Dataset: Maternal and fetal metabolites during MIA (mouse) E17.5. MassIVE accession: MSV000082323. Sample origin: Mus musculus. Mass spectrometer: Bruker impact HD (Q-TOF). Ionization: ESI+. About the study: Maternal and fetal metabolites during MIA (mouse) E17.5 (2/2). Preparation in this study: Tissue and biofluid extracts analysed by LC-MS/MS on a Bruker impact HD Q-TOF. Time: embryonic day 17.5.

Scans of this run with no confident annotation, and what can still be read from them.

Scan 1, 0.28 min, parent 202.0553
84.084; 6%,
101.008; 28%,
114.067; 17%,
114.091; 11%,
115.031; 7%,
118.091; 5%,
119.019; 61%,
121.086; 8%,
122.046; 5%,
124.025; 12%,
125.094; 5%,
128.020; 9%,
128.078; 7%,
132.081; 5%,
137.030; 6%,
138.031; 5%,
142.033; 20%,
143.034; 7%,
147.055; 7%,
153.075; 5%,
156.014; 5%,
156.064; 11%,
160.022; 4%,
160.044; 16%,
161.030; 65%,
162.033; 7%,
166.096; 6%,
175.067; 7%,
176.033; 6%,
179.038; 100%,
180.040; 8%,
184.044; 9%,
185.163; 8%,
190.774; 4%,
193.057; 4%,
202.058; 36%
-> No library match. Formula: undetermined. Precursor loses C2H2O to 160.044, C2H4O2 to 142.033.

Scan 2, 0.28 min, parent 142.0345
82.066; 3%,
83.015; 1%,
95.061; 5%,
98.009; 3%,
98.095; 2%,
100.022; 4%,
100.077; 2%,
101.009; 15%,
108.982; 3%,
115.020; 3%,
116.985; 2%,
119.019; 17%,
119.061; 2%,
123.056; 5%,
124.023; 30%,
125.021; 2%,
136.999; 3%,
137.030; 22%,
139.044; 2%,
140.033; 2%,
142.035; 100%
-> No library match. Formula: undetermined. Precursor loses H2O to 124.023.

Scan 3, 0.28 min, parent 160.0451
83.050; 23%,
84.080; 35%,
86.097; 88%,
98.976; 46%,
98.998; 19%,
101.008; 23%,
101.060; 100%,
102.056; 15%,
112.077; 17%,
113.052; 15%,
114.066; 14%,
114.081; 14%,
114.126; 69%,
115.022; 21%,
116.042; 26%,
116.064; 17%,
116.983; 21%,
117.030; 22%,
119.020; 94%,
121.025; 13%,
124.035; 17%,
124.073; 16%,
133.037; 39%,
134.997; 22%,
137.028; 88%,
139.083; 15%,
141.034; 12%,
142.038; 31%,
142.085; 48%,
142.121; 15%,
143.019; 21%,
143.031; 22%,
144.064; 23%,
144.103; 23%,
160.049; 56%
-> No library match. Formula: undetermined. Precursor loses NH3 to 143.019.

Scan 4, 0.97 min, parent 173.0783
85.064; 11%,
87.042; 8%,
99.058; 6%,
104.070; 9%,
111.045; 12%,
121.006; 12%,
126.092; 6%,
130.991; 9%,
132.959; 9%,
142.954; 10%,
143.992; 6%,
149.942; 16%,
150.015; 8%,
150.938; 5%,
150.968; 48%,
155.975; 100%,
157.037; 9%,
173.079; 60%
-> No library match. Formula: undetermined. Small ions: 104.070 C4H10NO2+.

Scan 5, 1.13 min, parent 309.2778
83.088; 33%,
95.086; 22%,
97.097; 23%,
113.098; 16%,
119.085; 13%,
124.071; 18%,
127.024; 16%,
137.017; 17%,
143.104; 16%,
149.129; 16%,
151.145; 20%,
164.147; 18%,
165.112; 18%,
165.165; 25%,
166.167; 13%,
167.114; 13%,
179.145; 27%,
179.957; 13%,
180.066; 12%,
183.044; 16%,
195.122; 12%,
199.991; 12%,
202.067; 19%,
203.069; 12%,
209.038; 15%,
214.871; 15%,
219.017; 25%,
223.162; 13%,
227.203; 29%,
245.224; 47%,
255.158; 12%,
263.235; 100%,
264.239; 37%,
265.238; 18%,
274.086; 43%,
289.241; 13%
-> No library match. Formula: undetermined. Precursor loses C2H6O to 263.235.

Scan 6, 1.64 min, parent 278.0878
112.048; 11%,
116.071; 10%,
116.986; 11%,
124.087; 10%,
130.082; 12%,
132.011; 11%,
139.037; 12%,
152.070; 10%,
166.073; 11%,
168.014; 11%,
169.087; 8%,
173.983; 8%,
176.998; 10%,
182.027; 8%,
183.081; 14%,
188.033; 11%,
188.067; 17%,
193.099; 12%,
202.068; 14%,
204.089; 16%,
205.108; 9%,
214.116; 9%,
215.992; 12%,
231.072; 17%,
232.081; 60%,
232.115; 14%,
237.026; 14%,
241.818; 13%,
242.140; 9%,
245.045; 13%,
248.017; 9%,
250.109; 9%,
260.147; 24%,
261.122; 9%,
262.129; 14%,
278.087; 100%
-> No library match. Formula: undetermined. Precursor loses CH2O2 to 232.081. Small ions: 124.087 C6H10N3+.

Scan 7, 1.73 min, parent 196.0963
93.069; 6% (C7H9+ (C3H5NO3 lost)),
96.039; 3%,
108.957; 4%,
122.060; 5% (C7H8NO+ (C3H6O2 lost)),
123.055; 5%,
124.050; 2%,
129.991; 7%,
132.956; 7%,
136.078; 3%,
144.941; 3%,
150.055; 100% (C8H8NO2+ (C2H6O lost)),
150.968; 4%,
151.079; 5%,
154.991; 3%,
155.973; 22%,
156.081; 4%,
156.972; 3%,
168.104; 8%,
170.085; 2%,
171.147; 4%,
171.992; 5%,
173.103; 4%,
173.986; 25%,
174.030; 6%,
178.047; 2%,
178.090; 4%,
188.083; 5%,
191.997; 3%,
196.096; 43% (C10H14NO3+ precursor)
-> C10H14NO3+; most likely C10H13NO3 as [M+H]+. No structure assigned.

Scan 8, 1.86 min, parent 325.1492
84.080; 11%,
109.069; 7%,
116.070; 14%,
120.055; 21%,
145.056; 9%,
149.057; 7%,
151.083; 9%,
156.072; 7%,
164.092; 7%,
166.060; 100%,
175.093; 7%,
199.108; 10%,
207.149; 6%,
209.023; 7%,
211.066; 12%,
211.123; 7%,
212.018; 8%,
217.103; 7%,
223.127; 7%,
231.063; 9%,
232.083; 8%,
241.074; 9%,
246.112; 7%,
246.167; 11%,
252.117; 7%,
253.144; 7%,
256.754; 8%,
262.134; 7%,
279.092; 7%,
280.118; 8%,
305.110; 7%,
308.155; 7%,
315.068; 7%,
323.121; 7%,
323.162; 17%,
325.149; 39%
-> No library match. Formula: undetermined. Small ions: 120.055 C6H6N3+, 116.070 C5H10NO2+, 84.080 C5H10N+.

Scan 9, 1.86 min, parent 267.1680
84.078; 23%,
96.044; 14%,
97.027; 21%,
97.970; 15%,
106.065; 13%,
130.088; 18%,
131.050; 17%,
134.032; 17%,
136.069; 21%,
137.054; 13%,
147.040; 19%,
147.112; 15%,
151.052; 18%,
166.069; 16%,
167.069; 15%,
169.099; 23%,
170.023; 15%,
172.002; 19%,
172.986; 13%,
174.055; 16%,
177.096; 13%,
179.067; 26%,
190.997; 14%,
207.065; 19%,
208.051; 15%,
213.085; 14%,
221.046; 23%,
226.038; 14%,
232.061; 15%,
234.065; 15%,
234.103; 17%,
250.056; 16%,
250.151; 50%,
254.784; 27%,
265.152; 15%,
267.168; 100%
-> Ion formula C12H24N2NaO3+; adduct and structure open. This ion alone may not settle the call.

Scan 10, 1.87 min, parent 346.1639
114.066; 4%,
116.068; 2%,
133.086; 4%,
141.009; 2%,
166.059; 5%,
167.075; 2%,
168.079; 4% (C12H10N+ (C7H14O5 lost)),
184.076; 4% (C12H10NO+ (C7H14O4 lost)),
185.083; 7% (C12H11NO+•),
186.088; 8%,
190.077; 2%,
194.085; 3%,
211.237; 3%,
214.084; 2% (C13H12NO2+ (C6H12O3 lost)),
215.090; 2% (C10H15O5+ (C9H9N lost)),
225.121; 2%,
229.103; 3%,
233.145; 2%,
246.109; 10%,
247.104; 2%,
253.113; 2%,
253.157; 3% (C18H21O+ (CH3NO4 lost)),
256.142; 2%,
267.070; 2%,
277.154; 2%,
284.127; 18% (C17H18NO3+ (C2H6O2 lost)),
285.134; 26% (C17H19NO3+•),
286.137; 4%,
287.134; 3%,
294.049; 2%,
326.165; 3%,
327.077; 2%,
339.665; 2%,
344.107; 4%,
344.180; 9%,
346.164; 100% (C19H24NO5+ precursor)
-> Ion formula probably C19H24NO5+.
Ranked candidates for C19H23NO5 [M+H]+: COC(=O)C12CCC(=O)c3c(C)ccc(c31)N(C(=O)OC(C)(C)C)C2, p=0.06 | COC(=O)C12CCC(=O)c3ccc(C)c(c31)N(C(=O)OC(C)(C)C)C2, p=0.04 | something else, p=0.90

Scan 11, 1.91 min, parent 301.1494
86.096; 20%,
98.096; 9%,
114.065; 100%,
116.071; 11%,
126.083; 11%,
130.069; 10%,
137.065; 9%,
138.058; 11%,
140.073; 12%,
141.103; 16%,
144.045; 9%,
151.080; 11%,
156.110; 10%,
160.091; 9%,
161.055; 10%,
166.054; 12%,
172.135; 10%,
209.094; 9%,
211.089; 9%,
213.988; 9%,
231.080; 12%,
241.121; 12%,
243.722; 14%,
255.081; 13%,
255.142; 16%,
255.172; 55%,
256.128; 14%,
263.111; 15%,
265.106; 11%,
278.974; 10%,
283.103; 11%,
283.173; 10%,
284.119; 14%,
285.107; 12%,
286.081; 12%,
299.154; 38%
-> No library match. Formula: undetermined. Precursor loses CH3NO to 256.128. Small ions: 116.071 C5H10NO2+, 98.096 C6H12N+, 86.096 C5H12N+. Often a marker: 86.096 (leucine or isoleucine immonium); isomers are possible.

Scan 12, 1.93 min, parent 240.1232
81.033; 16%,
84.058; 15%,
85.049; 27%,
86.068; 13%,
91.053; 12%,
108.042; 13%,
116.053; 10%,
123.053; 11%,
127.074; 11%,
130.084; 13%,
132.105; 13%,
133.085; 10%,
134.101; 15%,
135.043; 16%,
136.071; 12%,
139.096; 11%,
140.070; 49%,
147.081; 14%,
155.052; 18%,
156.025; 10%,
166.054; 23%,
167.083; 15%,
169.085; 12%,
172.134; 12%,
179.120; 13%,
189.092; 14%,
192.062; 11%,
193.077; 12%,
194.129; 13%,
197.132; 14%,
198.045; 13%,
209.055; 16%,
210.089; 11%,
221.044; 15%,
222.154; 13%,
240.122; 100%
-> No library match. Formula: undetermined. Small ions: 140.070 C7H10NO2+, 81.033 C5H5O+.

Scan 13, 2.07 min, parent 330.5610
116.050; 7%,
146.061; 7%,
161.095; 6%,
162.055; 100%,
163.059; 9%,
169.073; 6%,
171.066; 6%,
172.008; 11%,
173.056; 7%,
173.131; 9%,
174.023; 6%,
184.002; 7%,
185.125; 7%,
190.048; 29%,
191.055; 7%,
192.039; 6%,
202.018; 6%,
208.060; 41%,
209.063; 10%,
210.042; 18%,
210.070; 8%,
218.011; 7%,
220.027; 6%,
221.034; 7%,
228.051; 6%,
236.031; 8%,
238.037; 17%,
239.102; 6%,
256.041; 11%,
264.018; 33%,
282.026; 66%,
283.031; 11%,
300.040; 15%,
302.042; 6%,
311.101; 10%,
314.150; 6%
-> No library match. Formula: undetermined.

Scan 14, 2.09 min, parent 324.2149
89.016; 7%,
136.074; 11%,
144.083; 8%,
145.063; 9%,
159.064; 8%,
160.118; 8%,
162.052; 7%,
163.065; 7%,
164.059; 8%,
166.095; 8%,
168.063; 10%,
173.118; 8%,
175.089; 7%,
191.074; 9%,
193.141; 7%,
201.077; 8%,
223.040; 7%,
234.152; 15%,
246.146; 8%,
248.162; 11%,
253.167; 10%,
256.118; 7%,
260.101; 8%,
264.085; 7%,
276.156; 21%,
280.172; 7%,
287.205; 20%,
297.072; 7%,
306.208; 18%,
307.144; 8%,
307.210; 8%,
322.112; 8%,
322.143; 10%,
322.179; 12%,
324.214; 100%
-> Ion formula probably C18H30NO4+. A better scan would help confirm this.

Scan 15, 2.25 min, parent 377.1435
84.079; 13%,
86.098; 8%,
97.062; 8%,
105.070; 9% (C8H9+),
132.068; 12% (C8H8N2+•),
172.082; 11%,
185.076; 9% (C4H13N2O6+ (C13H8N2 lost)),
187.107; 13% (C8H15N2O3+ (C9H6N2O3 lost)),
193.046; 12%,
195.024; 8%,
198.061; 9%,
213.102; 10% (C13H13N2O+ (C4H8N2O5 lost)),
217.081; 9% (C8H13N2O5+ (C9H8N2O lost)),
218.104; 10% (C12H14N2O2+•),
221.096; 9%,
223.056; 10%,
226.083; 10% (C11H14O5+•),
235.076; 9%,
243.085; 86% (C11H15O6+ (C6H6N4 lost)),
253.140; 10%,
255.100; 11%,
258.117; 9%,
261.112; 13% (C16H13N4+ (CH8O6 lost)),
271.184; 8%,
295.097; 15%,
296.105; 8%,
311.134; 9% (C13H19N4O5+ (C4H2O lost)),
315.042; 11%,
330.088; 11%,
330.135; 19%,
345.114; 9%,
356.185; 9%,
358.139; 10%,
375.163; 10%,
375.196; 24%,
377.144; 100% (C17H21N4O6+ precursor)
-> Tentatively Riboflavin, Cc1cc2nc3c(=O)[nH]c(=O)nc-3n(CC(O)C(O)C(O)CO)c2cc1C (C17H20N4O6, [M+H]+). A better scan would help confirm this.
Ranked candidates for C17H20N4O6 [M+H]+: Riboflavin, Cc1cc2nc3c(=O)[nH]c(=O)nc-3n(CC(O)C(O)C(O)CO)c2cc1C, p=0.52 | Cc1ccc2c(nc3c(=O)[nH]c(=O)nc-3n2CC(O)C(O)C(O)CO)c1C, p=0.05 | something else, p=0.43

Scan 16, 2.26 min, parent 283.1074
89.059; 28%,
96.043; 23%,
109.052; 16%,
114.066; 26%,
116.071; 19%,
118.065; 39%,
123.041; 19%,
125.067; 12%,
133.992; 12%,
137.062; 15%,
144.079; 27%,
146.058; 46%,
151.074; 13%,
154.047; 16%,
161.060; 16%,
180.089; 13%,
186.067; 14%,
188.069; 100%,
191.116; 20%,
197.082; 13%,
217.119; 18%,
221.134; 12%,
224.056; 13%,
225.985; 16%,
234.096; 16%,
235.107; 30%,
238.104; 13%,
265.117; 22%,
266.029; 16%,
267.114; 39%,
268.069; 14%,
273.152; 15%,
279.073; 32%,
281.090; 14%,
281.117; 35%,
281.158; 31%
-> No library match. Formula: undetermined. Small ions: 118.065 C8H8N+, 116.071 C5H10NO2+, 114.066 C4H8N3O+, 89.059 C4H9O2+. Often a marker: 89.059 (polyethylene glycol unit); isomers are possible.
